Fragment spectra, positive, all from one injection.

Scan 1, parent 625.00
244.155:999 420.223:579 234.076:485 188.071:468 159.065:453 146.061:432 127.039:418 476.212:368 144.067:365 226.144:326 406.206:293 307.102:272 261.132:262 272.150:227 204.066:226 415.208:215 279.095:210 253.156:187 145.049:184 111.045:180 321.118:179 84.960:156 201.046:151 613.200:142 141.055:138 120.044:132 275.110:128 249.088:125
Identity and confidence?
Reads as inorganic or metal-containing ion. A better scan would help confirm this. Confidence 0.78. RT = 162 s

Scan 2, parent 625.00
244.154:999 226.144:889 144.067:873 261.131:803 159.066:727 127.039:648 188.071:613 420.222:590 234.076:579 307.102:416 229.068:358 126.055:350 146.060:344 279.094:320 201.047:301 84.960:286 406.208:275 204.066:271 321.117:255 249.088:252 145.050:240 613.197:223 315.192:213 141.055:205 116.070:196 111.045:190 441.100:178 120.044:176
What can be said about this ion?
Reads as inorganic or metal-containing ion. A better scan would help confirm this. Confidence 0.78. RT = 165 s

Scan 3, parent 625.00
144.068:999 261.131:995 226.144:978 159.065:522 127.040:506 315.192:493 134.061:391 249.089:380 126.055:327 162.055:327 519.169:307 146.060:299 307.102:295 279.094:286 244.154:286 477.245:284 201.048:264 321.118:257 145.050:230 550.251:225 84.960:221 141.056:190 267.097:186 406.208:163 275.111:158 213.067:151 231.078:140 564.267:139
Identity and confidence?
Reads as inorganic or metal-containing ion. A better scan would help confirm this. Confidence 0.78. RT = 167 s

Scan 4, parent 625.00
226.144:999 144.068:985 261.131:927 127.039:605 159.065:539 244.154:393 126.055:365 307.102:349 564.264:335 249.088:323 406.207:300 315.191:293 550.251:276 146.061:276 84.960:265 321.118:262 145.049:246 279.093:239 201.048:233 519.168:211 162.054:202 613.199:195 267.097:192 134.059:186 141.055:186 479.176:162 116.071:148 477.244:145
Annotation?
Reads as inorganic or metal-containing ion. A better scan would help confirm this. Confidence 0.78. RT = 166 s

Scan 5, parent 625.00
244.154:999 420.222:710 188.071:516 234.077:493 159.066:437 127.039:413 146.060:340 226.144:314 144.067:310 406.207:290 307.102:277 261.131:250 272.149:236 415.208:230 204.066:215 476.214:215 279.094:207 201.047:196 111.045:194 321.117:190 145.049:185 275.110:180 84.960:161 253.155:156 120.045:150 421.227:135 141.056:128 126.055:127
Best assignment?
Reads as inorganic or metal-containing ion. A better scan would help confirm this. Confidence 0.78. RT = 163 s

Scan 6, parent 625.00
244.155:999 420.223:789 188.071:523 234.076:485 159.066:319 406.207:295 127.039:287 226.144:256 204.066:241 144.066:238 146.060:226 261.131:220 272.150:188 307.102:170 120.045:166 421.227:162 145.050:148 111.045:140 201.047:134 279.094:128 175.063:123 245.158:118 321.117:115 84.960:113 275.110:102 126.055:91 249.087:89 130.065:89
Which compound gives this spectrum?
Reads as inorganic or metal-containing ion. A better scan would help confirm this. Confidence 0.78. RT = 163 s

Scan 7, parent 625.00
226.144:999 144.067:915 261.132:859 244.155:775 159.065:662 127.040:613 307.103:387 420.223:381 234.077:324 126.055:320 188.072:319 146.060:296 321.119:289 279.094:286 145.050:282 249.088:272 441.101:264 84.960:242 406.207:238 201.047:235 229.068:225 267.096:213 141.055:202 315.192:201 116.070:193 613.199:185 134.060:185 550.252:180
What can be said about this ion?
Reads as inorganic or metal-containing ion. A better scan would help confirm this. Confidence 0.78. RT = 165 s

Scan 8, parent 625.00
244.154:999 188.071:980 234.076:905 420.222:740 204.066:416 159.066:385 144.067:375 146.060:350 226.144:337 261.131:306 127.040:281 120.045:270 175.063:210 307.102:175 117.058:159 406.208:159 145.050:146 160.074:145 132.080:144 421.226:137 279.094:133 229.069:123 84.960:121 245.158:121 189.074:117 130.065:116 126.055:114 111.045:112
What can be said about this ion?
Reads as inorganic or metal-containing ion. A better scan would help confirm this. Confidence 0.78. RT = 164 s

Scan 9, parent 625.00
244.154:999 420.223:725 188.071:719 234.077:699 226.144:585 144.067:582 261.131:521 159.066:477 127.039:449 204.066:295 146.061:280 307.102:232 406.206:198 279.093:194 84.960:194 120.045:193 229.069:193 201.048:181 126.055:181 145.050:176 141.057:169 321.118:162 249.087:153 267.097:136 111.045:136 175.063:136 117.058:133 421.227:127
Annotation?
Reads as inorganic or metal-containing ion. A better scan would help confirm this. Confidence 0.78. RT = 165 s

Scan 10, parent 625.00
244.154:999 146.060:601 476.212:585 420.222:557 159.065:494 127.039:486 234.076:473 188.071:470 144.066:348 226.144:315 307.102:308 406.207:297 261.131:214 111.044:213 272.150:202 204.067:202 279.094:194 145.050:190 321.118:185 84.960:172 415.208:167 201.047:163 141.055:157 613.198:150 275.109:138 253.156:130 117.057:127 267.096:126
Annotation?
Reads as inorganic or metal-containing ion. A better scan would help confirm this. Confidence 0.78. RT = 162 s

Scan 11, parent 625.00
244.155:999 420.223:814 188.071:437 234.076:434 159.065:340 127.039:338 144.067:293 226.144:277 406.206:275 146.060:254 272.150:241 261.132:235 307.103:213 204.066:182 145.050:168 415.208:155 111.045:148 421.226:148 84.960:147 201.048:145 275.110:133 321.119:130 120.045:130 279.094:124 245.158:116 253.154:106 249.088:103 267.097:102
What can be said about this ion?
Reads as inorganic or metal-containing ion. A better scan would help confirm this. Confidence 0.78. RT = 163 s

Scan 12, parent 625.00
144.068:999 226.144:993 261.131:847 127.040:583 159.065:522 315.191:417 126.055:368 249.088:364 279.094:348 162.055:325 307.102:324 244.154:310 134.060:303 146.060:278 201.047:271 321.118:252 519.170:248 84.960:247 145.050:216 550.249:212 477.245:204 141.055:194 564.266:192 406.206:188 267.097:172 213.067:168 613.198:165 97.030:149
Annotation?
Reads as inorganic or metal-containing ion. A better scan would help confirm this. Confidence 0.78. RT = 167 s

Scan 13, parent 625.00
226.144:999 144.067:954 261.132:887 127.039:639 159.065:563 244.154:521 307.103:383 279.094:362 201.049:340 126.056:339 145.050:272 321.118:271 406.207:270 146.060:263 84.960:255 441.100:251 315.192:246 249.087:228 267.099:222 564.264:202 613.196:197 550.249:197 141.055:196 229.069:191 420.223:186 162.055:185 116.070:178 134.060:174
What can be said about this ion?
Reads as inorganic or metal-containing ion. A better scan would help confirm this. Confidence 0.78. RT = 166 s

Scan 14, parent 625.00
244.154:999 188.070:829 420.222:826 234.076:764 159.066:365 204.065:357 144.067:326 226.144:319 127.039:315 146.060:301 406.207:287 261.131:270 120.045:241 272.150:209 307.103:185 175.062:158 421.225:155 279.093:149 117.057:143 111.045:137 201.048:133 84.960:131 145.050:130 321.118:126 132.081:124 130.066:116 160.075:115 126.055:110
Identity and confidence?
Reads as inorganic or metal-containing ion. A better scan would help confirm this. Confidence 0.78. RT = 164 s

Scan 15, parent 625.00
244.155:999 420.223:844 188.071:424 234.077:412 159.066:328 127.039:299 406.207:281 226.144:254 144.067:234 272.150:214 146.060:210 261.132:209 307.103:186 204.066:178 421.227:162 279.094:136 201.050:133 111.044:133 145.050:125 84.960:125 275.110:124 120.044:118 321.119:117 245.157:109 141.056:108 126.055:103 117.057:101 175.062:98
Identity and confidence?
Reads as inorganic or metal-containing ion. A better scan would help confirm this. Confidence 0.78. RT = 163 s

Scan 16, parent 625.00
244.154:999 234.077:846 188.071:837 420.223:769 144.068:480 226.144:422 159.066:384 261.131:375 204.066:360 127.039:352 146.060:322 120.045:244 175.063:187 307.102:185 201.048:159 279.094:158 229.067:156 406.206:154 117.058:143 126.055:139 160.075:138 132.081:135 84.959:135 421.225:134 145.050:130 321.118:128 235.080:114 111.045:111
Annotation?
Reads as inorganic or metal-containing ion. A better scan would help confirm this. Confidence 0.78. RT = 164 s

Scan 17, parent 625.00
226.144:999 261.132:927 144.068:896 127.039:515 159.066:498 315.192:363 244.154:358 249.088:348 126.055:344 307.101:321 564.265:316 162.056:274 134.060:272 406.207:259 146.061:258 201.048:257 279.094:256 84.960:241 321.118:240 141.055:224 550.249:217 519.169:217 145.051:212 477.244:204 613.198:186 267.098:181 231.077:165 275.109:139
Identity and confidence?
Reads as inorganic or metal-containing ion. A better scan would help confirm this. Confidence 0.78. RT = 166 s

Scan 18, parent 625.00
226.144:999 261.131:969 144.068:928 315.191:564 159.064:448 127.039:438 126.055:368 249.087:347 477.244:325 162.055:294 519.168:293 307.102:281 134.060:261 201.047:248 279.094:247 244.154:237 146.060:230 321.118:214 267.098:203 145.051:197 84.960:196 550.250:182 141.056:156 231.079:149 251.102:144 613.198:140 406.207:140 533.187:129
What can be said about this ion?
Reads as inorganic or metal-containing ion. A better scan would help confirm this. Confidence 0.78. RT = 167 s

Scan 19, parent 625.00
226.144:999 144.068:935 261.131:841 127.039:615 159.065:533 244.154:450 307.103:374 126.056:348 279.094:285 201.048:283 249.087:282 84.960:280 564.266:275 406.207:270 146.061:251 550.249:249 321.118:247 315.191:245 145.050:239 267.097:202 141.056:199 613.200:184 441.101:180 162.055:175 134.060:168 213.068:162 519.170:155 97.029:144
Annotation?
Reads as inorganic or metal-containing ion. A better scan would help confirm this. Confidence 0.78. RT = 166 s

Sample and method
Source given for the study: cover crops
Study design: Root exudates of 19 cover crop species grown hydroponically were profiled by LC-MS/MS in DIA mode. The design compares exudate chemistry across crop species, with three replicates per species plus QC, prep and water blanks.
Material: root exudate
Setting: hydroponic
Method: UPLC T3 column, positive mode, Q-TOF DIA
Title: CoverCrop RootExudates LCMS/MS DIA
